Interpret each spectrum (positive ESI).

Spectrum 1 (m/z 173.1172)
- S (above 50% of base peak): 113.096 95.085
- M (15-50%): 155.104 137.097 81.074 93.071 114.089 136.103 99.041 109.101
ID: C9H17O3+; most likely C9H16O3 as [M+H]+. No structure assigned. A better scan would help confirm this. Estimated probability 0.77. Retention time: 216 s.

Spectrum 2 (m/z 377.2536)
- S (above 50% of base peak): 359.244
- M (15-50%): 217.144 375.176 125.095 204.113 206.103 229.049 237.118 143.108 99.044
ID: The ion is C19H37O7+. A better scan would help confirm this. Much of the strong signal is not assigned to this ion. Retention time: 239 s.

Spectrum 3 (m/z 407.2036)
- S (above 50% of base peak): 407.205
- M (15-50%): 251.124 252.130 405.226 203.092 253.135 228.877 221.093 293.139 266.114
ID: Ion formula probably C20H32NaO7+. This spectrum alone may not be enough to confirm it. Retention time: 222 s.

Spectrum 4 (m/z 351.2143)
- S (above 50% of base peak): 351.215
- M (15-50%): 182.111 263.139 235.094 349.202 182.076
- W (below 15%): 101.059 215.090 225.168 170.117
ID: Ion formula probably C20H31O5+. A better scan would help confirm this. Retention time: 204 s.

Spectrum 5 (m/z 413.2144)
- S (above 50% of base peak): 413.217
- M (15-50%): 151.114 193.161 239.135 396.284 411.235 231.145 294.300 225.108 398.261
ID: The ion is C19H34NaO8+. This ion alone may not settle the call. Much of the strong signal is not assigned to this ion. Retention time: 234 s.

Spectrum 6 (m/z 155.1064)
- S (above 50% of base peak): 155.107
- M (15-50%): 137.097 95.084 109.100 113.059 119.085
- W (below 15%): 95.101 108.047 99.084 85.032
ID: Main product ions: 137.097 C9H13O+, 109.100 C8H13+, 95.084 C7H11+. C9H15O2+; most likely C9H14O2 as [M+H]+. No structure assigned. Estimated probability 0.81. Retention time: 213 s.
Structure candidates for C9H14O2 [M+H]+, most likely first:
- Octahydrocoumarin, trans-(-)-, O=C1CCC2CCCCC2O1 17%
- 7-ethyl-5-methyl-6,8-dioxabicyclo[3.2.1]oct-3-ene, CCC1OC2(C)C=CCC1O2 5%
- 6-but-3-enyloxan-2-one, C=CCCC1CCCC(=O)O1 4%
- 5-[(Z)-pent-2-enyl]oxolan-2-one, CCC=CCC1CCC(=O)O1 3%
- something else 71%

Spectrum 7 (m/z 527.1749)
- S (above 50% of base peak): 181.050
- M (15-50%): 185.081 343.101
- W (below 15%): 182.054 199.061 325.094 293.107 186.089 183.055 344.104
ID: Fragments: 343.101 C15H19O9+, 325.094 C15H17O8+, 199.061 C9H11O5+, 185.081 C9H13O4+, 181.050 C9H9O4+. Tentatively COc1cc(C(=O)OCC2OC(Oc3cc(OC)c(OC)c(OC)c3)C(O)C(O)C2O)cc(OC)c1O or a related isomer (C24H30O13, [M+H]+). Estimated probability 0.52. Retention time: 197 s.
Structure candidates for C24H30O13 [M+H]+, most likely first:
- COc1cc(C(=O)OCC2OC(Oc3cc(OC)c(OC)c(OC)c3)C(O)C(O)C2O)cc(OC)c1O 12%
- COc1cc(OC)c(OC2OC(COC(=O)c3cc(OC)c(O)c(OC)c3)C(O)C(O)C2O)c(OC)c1 (in silico) 4%
- something else 84%

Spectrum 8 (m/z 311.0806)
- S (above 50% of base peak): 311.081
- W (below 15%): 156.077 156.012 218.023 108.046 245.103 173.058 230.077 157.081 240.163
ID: Fragment formulas: 218.023 C6H8N3O4S+, 156.077 C6H10N3O2+, 156.012 C6H6NO2S+. Likely Sulfadimethoxine, COc1cc(NS(=O)(=O)c2ccc(N)cc2)nc(OC)n1 (C12H14N4O4S, [M+H]+). Estimated probability 0.74. Retention time: 207 s.
Structure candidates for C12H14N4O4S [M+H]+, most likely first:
- Sulfadimethoxine, COc1cc(NS(=O)(=O)c2ccc(N)cc2)nc(OC)n1 74%
- sulphamoprine, COc1cc(OC)nc(NS(=O)(=O)c2ccc(N)cc2)n1 15%
- Sulfadoxine, COc1ncnc(NS(=O)(=O)c2ccc(N)cc2)c1OC 6%
- something else 5%

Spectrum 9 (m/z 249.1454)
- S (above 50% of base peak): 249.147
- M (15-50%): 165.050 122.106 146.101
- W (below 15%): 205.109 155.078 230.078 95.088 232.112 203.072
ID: Ion formula probably C13H22NaO3+. This ion alone may not settle the call. Retention time: 213 s.

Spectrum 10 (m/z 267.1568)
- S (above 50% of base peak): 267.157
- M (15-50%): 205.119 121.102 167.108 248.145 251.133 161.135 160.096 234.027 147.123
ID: Ion formula probably C15H23O4+. A better scan would help confirm this. Much of the strong signal is not assigned to this ion. Retention time: 208 s.

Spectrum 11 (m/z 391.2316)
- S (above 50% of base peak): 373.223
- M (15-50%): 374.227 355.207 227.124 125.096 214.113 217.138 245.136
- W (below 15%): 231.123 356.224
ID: Ion formula probably C19H35O8+. Retention time: 236 s.

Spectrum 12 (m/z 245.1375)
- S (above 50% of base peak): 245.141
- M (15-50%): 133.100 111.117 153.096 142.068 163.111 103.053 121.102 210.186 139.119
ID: The ion is C12H21O5+. A better scan would help confirm this. Retention time: 193 s.

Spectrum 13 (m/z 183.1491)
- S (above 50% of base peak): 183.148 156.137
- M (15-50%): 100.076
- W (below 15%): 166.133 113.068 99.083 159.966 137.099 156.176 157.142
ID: C10H19N2O+; most likely C10H18N2O as [M+H]+. No structure assigned. A better scan would help confirm this. Estimated probability 0.93. Retention time: 194 s.

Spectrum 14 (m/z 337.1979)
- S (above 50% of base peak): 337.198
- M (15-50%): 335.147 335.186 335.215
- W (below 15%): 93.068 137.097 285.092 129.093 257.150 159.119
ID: Ion formula probably C15H25N6O3+. A better scan would help confirm this. Retention time: 237 s.

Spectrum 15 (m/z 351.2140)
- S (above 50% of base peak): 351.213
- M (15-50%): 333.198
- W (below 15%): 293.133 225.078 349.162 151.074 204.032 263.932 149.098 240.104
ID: Ion formula probably C20H31O5+. A better scan would help confirm this. Retention time: 202 s.

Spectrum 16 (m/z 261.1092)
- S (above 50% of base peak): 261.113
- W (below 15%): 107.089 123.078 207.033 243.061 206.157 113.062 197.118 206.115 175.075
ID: Ion formula probably C13H18NaO4+. This ion alone may not settle the call. Retention time: 237 s.

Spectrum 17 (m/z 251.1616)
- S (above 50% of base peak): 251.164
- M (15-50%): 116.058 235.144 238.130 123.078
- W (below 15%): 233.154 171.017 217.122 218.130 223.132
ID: The ion is C15H23O3+. A better scan would help confirm this. Retention time: 233 s.

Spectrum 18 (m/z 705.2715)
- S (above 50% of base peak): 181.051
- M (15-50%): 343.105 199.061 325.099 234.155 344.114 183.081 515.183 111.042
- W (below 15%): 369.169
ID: C35H45O15+; most likely C35H44O15 as [M+H]+. No structure assigned. A better scan would help confirm this. Estimated probability 0.93. Retention time: 210 s.
Structure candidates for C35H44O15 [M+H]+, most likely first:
- COc1cc(CC(CO)C(CO)Cc2ccc(OC3OC(COC(=O)c4cc(OC)c(O)c(OC)c4)C(O)C(O)C3O)c(OC)c2)ccc1O (in silico) 14%
- something else 86%

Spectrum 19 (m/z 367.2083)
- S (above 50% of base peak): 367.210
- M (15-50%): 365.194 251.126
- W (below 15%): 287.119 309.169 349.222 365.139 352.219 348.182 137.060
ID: Ion formula probably C18H32NaO6+. This ion alone may not settle the call. Retention time: 200 s.

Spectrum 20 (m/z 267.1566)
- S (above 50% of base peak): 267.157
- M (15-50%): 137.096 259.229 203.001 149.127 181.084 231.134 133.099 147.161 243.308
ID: Ion formula probably C15H23O4+. A better scan would help confirm this. Much of the strong signal is not assigned to this ion. Retention time: 216 s.

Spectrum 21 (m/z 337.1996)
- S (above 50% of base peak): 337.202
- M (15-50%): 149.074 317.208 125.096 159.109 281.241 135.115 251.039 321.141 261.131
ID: Ion formula probably C15H25N6O3+. A better scan would help confirm this. Retention time: 234 s.

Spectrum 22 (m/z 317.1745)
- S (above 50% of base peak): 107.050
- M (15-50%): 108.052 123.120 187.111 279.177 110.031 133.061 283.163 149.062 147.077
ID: Assigned ions: 187.111 C13H15O+, 107.050 C7H7O+. Ion formula probably C19H25O4+. Much of the strong signal is not assigned to this ion. Retention time: 191 s.

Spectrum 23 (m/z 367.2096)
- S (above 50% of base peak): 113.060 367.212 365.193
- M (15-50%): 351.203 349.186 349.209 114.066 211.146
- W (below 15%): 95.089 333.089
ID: Ion formula probably C18H32NaO6+. This ion alone may not settle the call. Retention time: 199 s.

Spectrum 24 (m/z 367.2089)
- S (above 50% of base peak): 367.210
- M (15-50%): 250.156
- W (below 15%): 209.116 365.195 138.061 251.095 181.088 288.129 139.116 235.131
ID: The ion is C18H32NaO6+. This ion alone may not settle the call. Retention time: 196 s.

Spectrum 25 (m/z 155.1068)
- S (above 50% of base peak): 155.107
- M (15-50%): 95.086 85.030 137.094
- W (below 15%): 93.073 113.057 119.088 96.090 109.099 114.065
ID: C9H15O2+; most likely C9H14O2 as [M+H]+. No structure assigned. Retention time: 224 s.

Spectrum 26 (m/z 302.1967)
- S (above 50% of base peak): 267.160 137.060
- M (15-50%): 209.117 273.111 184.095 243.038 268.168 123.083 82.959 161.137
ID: Ion formula probably C15H28NO5+. Much of the strong signal is not assigned to this ion. Retention time: 190 s.

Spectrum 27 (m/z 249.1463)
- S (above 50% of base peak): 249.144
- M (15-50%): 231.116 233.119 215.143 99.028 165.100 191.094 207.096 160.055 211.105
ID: Ion formula probably C13H22NaO3+. This ion alone may not settle the call. Much of the strong signal is not assigned to this ion. Retention time: 214 s.

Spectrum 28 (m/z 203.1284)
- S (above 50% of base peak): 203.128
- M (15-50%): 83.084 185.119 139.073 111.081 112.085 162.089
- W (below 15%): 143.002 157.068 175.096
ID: The ion is C10H19O4+. A better scan would help confirm this. Retention time: 231 s.

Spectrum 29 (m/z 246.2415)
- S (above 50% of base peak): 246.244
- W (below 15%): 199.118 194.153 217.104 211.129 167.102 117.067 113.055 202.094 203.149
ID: Ion formula probably C14H32NO2+. A better scan would help confirm this. Retention time: 241 s.

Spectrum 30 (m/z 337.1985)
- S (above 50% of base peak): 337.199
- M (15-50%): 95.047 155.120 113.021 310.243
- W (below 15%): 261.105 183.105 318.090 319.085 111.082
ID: Ion formula probably C15H25N6O3+. A better scan would help confirm this. Retention time: 240 s.

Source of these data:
Source given for the study: Homo sapiens
Mass spectrometer: maXis
Method: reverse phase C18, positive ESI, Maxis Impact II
Material: shirt swab
Time: Week 9
Dataset: Lululemon clothes study
